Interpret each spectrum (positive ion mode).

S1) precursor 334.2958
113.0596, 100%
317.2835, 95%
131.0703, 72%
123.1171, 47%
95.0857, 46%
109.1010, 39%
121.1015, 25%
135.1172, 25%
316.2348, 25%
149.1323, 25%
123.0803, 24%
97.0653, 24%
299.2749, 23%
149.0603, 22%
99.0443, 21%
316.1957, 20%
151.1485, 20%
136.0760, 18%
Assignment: Best ion formula, uncertain: C18H40NO4+. The call may need more than this one scan. It comes off at 18.5 min.
Candidates for C18H36O4 [M+NH4]+, with the chance of each: 9,10-Dihydroxystearic acid, CCCCCCCCC(O)C(O)CCCCCCCC(=O)O 0.40; other 0.60

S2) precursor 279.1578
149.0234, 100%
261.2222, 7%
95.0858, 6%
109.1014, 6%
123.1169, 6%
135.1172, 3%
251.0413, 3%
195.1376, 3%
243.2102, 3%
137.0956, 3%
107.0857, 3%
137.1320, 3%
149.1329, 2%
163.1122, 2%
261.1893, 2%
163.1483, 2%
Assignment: Tentatively Dibutyl phthalate, CCCCOC(=O)c1ccccc1C(=O)OCCCC or a related isomer (C16H22O4, [M+H]+). It comes off at 19.5 min.
Candidates for C16H22O4 [M+H]+, with the chance of each: Dibutyl phthalate, CCCCOC(=O)c1ccccc1C(=O)OCCCC 0.50; Diisobutyl phthalate, CC(C)COC(=O)c1ccccc1C(=O)OCC(C)C 0.07; MEHP, CCCCC(CC)COC(=O)c1ccccc1C(=O)O 0.05; other 0.38

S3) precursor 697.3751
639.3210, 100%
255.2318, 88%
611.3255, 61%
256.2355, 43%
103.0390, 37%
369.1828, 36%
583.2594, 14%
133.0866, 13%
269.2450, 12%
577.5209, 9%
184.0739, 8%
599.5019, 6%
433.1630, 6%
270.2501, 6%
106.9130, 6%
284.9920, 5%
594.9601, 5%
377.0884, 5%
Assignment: Small ions: 133.0866 C6H13O3+, 103.0390 C4H7O3+. No confident formula. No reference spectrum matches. It comes off at 20.7 min.

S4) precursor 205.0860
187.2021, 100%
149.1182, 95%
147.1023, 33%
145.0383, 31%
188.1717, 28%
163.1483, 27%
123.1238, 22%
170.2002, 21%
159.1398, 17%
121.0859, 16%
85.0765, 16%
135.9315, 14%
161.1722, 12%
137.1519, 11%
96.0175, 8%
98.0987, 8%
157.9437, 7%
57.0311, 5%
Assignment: Ion formula C12H13O3+; adduct and structure open. This scan alone may not settle the call. Much of the strong signal is not assigned to this ion. It comes off at 18.4 min.

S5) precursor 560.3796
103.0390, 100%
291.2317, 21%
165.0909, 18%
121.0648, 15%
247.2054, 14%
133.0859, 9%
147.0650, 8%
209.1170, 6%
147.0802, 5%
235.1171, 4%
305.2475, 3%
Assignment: Tentatively CCCCCCCCCc1ccc(OCCOCCOCCOCCOCCOCCOCC(=O)O)cc1 or a related isomer (C29H50O9, [M+NH4]+). It comes off at 18.7 min.
Candidates for C29H50O9 [M+NH4]+, with the chance of each: CCCCCCCCCc1ccc(OCCOCCOCCOCCOCCOCCOCC(=O)O)cc1 0.13; CCC(C)CCC(CC)c1ccc(OCCOCCOCCOCCOCCOCCOCC(=O)O)cc1 0.06; other 0.81

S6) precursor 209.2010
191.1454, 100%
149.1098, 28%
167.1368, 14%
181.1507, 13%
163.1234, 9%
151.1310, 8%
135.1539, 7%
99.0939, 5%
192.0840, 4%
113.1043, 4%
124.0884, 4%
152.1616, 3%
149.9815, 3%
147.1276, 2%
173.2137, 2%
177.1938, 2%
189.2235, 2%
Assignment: Ion formula C13H25N2+; adduct and structure open. This scan alone may not settle the call. Much of the strong signal is not assigned to this ion. It comes off at 19.0 min.

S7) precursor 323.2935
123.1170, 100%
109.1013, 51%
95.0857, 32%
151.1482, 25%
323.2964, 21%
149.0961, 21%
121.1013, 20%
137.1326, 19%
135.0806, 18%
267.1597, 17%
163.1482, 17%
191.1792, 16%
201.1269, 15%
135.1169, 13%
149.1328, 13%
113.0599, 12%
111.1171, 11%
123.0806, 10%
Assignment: Assigned ions: 151.1482 C11H19+, 123.1170 C9H15+, 109.1013 C8H13+, 95.0857 C7H11+. Best ion formula, uncertain: C21H39O2+. It comes off at 17.7 min.

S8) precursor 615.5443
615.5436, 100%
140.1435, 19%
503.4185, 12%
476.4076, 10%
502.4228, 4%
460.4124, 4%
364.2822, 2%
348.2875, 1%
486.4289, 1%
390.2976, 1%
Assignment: Reads as inorganic or metal-containing ion. This scan alone may not settle the call. It comes off at 20.8 min.

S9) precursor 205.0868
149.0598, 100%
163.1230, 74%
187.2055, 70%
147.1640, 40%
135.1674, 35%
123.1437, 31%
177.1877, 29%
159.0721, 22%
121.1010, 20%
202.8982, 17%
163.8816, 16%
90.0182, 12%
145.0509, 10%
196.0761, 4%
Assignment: Ion formula C12H13O3+; adduct and structure open. This scan alone may not settle the call. Much of the strong signal is not assigned to this ion. It comes off at 19.9 min.

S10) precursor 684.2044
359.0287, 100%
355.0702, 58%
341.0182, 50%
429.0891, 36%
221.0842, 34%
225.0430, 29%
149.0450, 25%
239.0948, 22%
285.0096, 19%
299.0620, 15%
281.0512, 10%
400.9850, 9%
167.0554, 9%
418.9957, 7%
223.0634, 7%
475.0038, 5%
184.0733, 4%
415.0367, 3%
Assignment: Reads as siloxane background ion. It comes off at 20.3 min.

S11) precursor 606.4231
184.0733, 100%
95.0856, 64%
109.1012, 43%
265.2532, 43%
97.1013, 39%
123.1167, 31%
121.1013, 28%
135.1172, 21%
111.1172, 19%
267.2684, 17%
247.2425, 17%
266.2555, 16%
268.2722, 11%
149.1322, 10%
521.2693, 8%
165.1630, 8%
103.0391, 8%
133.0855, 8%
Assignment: Small ions: 123.1167 C9H15+, 121.1013 C9H13+, 109.1012 C8H13+, 97.1013 C7H13+, 95.0856 C7H11+. No confident formula. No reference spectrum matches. It comes off at 19.6 min.

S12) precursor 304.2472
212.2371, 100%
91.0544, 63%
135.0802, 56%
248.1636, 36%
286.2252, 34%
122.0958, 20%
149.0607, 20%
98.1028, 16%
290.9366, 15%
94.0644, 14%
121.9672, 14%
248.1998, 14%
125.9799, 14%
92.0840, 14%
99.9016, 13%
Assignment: Small ions: 91.0544 C7H7+. Often a marker: 91.0544 (benzyl or tropylium); isomers are possible. Formula candidates: C16H34NO4+ (55% of fragment height). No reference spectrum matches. It comes off at 17.7 min.

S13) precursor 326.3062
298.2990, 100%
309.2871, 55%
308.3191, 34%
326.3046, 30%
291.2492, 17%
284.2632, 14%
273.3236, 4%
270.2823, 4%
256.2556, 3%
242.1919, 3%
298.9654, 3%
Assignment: Ion formula C20H40NO2+; adduct and structure open. Much of the strong signal is not assigned to this ion. It comes off at 20.3 min.

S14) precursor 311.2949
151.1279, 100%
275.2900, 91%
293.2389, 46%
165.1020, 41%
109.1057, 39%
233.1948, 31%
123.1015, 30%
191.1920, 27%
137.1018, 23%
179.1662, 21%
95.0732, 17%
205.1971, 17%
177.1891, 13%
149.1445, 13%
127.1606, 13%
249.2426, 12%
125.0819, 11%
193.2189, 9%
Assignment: Best ion formula, uncertain: C20H39O2+. Much of the strong signal is not assigned to this ion. It comes off at 18.6 min.

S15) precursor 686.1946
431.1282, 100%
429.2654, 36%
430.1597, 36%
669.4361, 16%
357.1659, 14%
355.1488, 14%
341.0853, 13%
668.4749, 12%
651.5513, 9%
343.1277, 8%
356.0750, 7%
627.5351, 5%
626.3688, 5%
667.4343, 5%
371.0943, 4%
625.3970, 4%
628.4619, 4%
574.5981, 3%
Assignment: Peaks explained: 357.1659 C28H21+, 356.0750 C18H14NO7+, 355.1488 C28H19+, 341.0853 C15H17O9+. Best ion formula, uncertain: C29H36NO18+. It comes off at 17.6 min.

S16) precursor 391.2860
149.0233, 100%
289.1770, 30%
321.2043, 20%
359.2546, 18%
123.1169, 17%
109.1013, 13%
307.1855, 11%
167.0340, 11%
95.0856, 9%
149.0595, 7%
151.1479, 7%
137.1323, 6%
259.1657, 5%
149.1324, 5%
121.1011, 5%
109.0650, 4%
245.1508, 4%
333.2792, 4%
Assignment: Small ions: 151.1479 C11H19+, 137.1323 C10H17+, 123.1169 C9H15+, 109.1013 C8H13+, 95.0856 C7H11+. Formula candidates: C24H39O4+ (74% of fragment height). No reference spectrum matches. It comes off at 19.8 min.

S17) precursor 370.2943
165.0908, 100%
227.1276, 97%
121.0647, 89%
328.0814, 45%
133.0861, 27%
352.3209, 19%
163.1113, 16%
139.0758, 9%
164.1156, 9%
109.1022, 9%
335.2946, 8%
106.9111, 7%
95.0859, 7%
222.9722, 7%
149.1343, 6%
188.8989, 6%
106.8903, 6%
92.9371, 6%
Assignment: Main product ions: 227.1276 C12H19O4+, 165.0908 C10H13O2+, 163.1113 C11H15O+, 121.0647 C8H9O+. Ion C21H40NO4+, likely [M+NH4]+ of C21H36O4; structure open. It comes off at 17.8 min.

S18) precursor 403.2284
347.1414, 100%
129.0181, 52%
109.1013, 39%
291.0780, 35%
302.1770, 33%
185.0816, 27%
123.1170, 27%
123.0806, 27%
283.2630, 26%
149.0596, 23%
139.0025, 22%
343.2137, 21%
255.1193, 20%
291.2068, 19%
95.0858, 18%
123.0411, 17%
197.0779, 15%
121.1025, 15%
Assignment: Small ions: 123.1170 C9H15+, 121.1025 C9H13+, 109.1013 C8H13+, 95.0858 C7H11+. No confident formula. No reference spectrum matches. It comes off at 17.6 min.

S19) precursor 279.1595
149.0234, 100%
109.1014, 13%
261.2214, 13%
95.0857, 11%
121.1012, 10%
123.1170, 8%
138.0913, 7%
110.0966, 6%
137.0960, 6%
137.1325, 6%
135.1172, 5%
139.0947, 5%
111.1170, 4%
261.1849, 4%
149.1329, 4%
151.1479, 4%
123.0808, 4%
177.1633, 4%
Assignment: Ion C16H23O4+, likely [M+H]+ of C16H22O4; structure open. It comes off at 18.4 min.
Candidates for C16H22O4 [M+H]+, with the chance of each: Dibutyl phthalate, CCCCOC(=O)c1ccccc1C(=O)OCCCC 0.20; Diisobutyl phthalate, CC(C)COC(=O)c1ccccc1C(=O)OCC(C)C 0.11; MEHP, CCCCC(CC)COC(=O)c1ccccc1C(=O)O 0.06; Octyl hydrogen phthalate, CCCCCCCCOC(=O)c1ccccc1C(=O)O 0.04; other 0.59

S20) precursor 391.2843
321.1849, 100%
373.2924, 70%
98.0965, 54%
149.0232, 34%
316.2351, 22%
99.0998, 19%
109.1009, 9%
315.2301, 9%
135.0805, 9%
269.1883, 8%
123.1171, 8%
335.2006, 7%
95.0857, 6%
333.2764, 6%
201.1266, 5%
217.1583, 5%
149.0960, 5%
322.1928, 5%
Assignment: Best ion formula, uncertain: C24H39O4+. This scan alone may not settle the call. Much of the strong signal is not assigned to this ion. It comes off at 18.7 min.

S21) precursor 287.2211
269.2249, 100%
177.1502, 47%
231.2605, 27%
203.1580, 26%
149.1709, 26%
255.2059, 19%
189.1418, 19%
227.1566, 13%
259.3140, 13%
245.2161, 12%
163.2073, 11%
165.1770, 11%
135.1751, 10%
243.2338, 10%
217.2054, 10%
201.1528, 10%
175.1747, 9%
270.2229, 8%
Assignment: Best ion formula, uncertain: C16H31O4+. This scan alone may not settle the call. Much of the strong signal is not assigned to this ion. It comes off at 17.6 min.

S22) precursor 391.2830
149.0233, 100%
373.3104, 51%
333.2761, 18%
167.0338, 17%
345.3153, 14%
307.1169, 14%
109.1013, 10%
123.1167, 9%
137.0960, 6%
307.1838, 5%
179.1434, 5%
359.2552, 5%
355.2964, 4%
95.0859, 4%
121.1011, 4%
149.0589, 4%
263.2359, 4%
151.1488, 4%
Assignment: Fragment formulas: 167.0338 C8H7O4+, 149.0233 C8H5O3+. Best ion formula, uncertain: C24H39O4+. It comes off at 17.6 min.

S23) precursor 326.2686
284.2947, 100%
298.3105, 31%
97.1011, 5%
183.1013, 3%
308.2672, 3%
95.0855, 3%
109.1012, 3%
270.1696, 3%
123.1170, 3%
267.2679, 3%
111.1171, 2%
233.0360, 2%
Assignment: Best ion formula, uncertain: C19H36NO3+. This scan alone may not settle the call. It comes off at 18.3 min.

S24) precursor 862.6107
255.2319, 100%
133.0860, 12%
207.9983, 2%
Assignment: Assigned ions: 255.2319 C16H31O2+, 133.0860 C6H13O3+. Tentatively CCCCCCCCCCCCCC(=O)OCCOCCOCCOCCOCCOCCOCCOCCOCCOCCOCCOCCOCCOCCO or a related isomer (C42H84O16, [M+NH4]+). It comes off at 18.5 min.
Candidates for C42H84O16 [M+NH4]+, with the chance of each: CCCCCCCCCCCCCC(=O)OCCOCCOCCOCCOCCOCCOCCOCCOCCOCCOCCOCCOCCOCCO 0.45; other 0.55

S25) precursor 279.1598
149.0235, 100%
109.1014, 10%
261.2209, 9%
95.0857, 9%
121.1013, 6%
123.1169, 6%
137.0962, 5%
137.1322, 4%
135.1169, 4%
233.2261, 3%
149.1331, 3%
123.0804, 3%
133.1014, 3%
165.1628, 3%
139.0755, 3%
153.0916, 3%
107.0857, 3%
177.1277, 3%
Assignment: Assigned ions: 149.0235 C8H5O3+, 121.1013 C9H13+, 109.1014 C8H13+, 95.0857 C7H11+. Ion C16H23O4+, likely [M+H]+ of C16H22O4; structure open. It comes off at 20.7 min.
Candidates for C16H22O4 [M+H]+, with the chance of each: Dibutyl phthalate, CCCCOC(=O)c1ccccc1C(=O)OCCCC 0.20; Diisobutyl phthalate, CC(C)COC(=O)c1ccccc1C(=O)OCC(C)C 0.11; MEHP, CCCCC(CC)COC(=O)c1ccccc1C(=O)O 0.06; Octyl hydrogen phthalate, CCCCCCCCOC(=O)c1ccccc1C(=O)O 0.04; other 0.59

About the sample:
Organism or sample type: Homo sapiens
MS platform: LTQ Orbitrap Velos
Method: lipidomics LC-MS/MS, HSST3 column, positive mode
Treatment: mock infection (control)
Material: primary lung fibroblasts
Time: 12 h
Dataset: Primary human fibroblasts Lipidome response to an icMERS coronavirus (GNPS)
